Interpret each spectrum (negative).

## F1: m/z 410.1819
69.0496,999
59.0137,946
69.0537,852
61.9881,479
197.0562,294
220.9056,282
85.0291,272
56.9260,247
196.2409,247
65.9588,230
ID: Ion formula probably C20H28NO8-. Some main peaks are unassigned, so the spectrum may be mixed. Collision energy 27.5.

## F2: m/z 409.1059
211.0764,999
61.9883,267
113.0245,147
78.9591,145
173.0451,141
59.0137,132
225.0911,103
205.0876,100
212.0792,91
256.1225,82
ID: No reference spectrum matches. No confident formula. Low-mass fragments fit 113.0245 C5H5O3-, 59.0137 C2H3O2-. Collision energy 27.5.

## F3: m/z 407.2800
407.2801,999 <C24H39O5- precursor>
405.2642,223
121.0295,119 <C7H5O2->
93.0346,93 <C6H5O->
377.2695,88 <C23H37O4- (loss of CH2O)>
92.0268,57 <C6H4O-•>
167.0349,54 <C8H7O4->
136.0166,51 <C7H4O3-•>
389.2701,49 <C24H37O4- (loss of H2O)>
165.0192,45 <C8H5O4->
ID: Ion C24H39O5-, likely [M-H]- of C24H40O5; structure open. Collision energy 27.5.

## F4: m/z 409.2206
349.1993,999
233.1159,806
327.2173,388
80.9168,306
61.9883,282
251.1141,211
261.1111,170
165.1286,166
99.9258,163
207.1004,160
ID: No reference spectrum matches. No confident formula. Losses from the precursor: C2H4O2 to 349.1993. Low-mass fragments fit 165.1286 C11H17O-. Collision energy 27.5.

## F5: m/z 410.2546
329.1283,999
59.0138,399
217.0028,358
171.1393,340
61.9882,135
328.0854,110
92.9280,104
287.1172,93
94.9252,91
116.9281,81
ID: Ion formula probably C22H36NO6-. Collision energy 27.5.

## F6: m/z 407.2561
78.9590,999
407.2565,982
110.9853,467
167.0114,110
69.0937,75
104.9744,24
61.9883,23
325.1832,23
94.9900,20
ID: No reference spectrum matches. Ranked ion formulas (unconfirmed): C20H40O6P- (68% of fragment height). If right, neutral C20H41O6P, [M-H]-. Assuming C20H40O6P-: main product ions: 167.0114 C4H8O5P-, 110.9853 CH4O4P-, 78.9590 O3P-. Collision energy 27.5.

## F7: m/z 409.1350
112.0167,999 <C5H4O3-•>
113.0246,725 <C5H5O3->
69.0345,712 <C4H5O->
157.0138,618 <C6H5O5->
59.0138,460 <C2H3O2->
196.9849,456
131.0823,354
173.1040,297
71.0137,238 <C3H3O2->
295.1032,214 <C11H19O9- (loss of C5H6O3)>
ID: Ion formula probably C16H25O12-. Collision energy 27.5.

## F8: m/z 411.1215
59.0138,999 <C2H3O2->
213.0921,347 <C14H13O2- (loss of C6H11ClO5)>
61.9882,291
78.9590,214 <CClO2->
191.0563,176 <C7H11O6->
331.0665,124
301.8525,114
ID: Ion formula probably C20H24ClO7-. Collision energy 27.5.

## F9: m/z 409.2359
152.9958,999 <C3H6O5P->
78.9590,702 <O3P->
409.2360,201 <C19H38O7P- precursor>
96.9696,57 <H2O4P->
327.2903,53
171.0061,28
255.2319,24
150.9805,21
ID: Probably LPA 16:0, C19H39O7P, as [M-H]-. Collision energy 27.5.

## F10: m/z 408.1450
288.1393,999 <C20H18NO- (loss of C3H4O5)>
364.1553,977 <C22H22NO4- (loss of CO2)>
258.0920,341 <C18H12NO- (loss of C5H10O5)>
273.1159,198 <C19H15NO-•>
305.1414,184 <C20H19NO2-•>
320.1653,166 <C21H22NO2- (loss of C2O4)>
290.1183,151 <C19H16NO2- (loss of C4H6O4)>
304.1344,142 <C20H18NO2- (loss of C3H4O4)>
365.1587,117
272.1078,114 <C19H14NO- (loss of C4H8O5)>
ID: Ion formula probably C23H22NO6-. Collision energy 27.5.

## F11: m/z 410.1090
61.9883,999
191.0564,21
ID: Ion formula probably C18H20NO10-. Collision energy 27.5.

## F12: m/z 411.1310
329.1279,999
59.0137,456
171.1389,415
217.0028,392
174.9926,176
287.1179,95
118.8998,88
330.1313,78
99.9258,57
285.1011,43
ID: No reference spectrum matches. No confident formula. Low-mass fragments fit 171.1389 C10H19O2-, 59.0137 C2H3O2-. Collision energy 27.5.

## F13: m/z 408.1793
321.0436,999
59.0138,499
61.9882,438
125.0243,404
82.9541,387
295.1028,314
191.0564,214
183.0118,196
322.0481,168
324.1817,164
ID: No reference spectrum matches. No confident formula. Low-mass fragments fit 125.0243 C6H5O3-, 59.0138 C2H3O2-. Collision energy 27.5.

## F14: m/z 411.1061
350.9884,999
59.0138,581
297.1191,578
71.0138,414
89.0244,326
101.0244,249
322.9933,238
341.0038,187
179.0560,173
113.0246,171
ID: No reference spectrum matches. No confident formula. Low-mass fragments fit 113.0246 C5H5O3-, 101.0244 C4H5O3-, 89.0244 C3H5O3-, 71.0138 C3H3O2-, 59.0138 C2H3O2-. Collision energy 27.5.

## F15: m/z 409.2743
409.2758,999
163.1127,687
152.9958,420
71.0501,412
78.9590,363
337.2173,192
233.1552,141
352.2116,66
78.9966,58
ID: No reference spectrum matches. No confident formula. Low-mass fragments fit 163.1127 C11H15O-, 71.0501 C4H7O-. Collision energy 27.5.

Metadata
Organism listed for the study: Stemona japonica
MS platform: Q Exactive
Study: Reference metabolome of Stemona japonica, several tissues, redundant spectra removed
